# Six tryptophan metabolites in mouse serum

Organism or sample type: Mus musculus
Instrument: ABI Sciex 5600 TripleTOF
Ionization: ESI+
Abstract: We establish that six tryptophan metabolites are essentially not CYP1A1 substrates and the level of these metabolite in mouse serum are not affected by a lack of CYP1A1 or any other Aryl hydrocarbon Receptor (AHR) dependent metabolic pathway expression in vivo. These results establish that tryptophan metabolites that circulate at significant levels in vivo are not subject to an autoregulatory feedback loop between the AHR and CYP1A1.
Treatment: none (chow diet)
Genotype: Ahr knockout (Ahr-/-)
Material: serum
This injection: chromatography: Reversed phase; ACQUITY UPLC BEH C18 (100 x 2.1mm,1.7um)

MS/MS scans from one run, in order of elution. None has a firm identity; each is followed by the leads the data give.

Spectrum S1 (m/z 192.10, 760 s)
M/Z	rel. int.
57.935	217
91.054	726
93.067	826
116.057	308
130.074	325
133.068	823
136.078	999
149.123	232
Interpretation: Likely inorganic or metal-containing ion. A better scan would help confirm this. Estimated probability 0.78.

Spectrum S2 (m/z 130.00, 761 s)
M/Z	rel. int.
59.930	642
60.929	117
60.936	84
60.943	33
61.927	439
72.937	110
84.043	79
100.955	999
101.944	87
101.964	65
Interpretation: Likely inorganic or metal-containing ion. Estimated probability 0.80.

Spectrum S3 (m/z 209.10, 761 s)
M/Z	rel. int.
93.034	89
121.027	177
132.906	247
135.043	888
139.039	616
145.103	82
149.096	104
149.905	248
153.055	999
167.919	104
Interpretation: Likely inorganic or metal-containing ion. A better scan would help confirm this. Estimated probability 0.78.
